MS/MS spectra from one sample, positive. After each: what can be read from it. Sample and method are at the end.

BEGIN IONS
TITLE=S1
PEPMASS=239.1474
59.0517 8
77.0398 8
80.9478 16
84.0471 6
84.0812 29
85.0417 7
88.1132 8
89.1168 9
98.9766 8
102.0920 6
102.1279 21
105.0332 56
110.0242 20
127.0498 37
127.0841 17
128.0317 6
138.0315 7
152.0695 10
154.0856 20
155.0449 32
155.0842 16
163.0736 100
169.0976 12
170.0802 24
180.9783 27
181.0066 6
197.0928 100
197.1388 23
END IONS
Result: Small ions: 102.1279 C6H16N+, 102.0920 C5H12NO+, 84.0812 C5H10N+. Often a marker: 84.0812 (lysine or pipecolate immonium); isomers are possible. Formula: undetermined. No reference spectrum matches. Eluted at 14.5 min.

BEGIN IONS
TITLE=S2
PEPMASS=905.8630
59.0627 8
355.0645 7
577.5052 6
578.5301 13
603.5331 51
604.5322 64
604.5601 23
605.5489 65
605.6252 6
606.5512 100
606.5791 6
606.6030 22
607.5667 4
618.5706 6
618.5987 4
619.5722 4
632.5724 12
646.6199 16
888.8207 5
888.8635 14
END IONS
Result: Ion formula probably C57H113N2O5+. This ion alone may not settle the call. Eluted at 11.3 min.

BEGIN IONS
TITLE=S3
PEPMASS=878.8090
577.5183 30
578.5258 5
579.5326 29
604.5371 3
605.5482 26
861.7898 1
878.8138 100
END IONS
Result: Ion formula probably C55H106NO6+. Eluted at 13.4 min.

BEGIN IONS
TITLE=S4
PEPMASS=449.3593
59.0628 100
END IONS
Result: Ion formula C26H50NaO4+; adduct and structure open. This ion alone may not settle the call. Eluted at 12.2 min.

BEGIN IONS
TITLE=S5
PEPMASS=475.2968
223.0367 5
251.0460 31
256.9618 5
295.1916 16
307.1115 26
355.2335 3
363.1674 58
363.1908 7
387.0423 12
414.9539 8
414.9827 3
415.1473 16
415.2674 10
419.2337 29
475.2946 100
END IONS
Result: Ion formula probably C28H44O4P+. This spectrum alone may not be enough to confirm it. Eluted at 16.0 min.

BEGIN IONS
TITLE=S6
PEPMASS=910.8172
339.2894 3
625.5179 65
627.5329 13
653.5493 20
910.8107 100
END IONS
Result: Formula: undetermined. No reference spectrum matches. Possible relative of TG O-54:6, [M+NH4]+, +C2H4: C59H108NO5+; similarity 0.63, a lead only. Eluted at 11.0 min.

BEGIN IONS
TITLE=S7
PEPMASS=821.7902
522.4420 4
522.4518 9
522.4647 4
523.4853 6
524.4689 10
537.5139 15
548.4625 10
548.4908 6
549.4728 6
550.4896 18
550.5447 9
551.5052 40 C35H67O4+
565.5527 100 C37H73O3+
565.5933 6 C38H77O2+
576.5079 32
593.5911 8
744.6194 25
804.6945 5
821.7914 10 C53H105O5+ (precursor)
END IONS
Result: Ion formula probably C53H105O5+. Eluted at 11.3 min.

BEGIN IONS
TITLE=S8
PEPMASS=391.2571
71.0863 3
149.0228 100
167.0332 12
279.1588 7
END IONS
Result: Ranked ion formulas (unconfirmed): C22H35N2O4+, score 0.28. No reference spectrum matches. Eluted at 17.5 min.

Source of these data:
Species: Homo sapiens
Material: plasma
Study: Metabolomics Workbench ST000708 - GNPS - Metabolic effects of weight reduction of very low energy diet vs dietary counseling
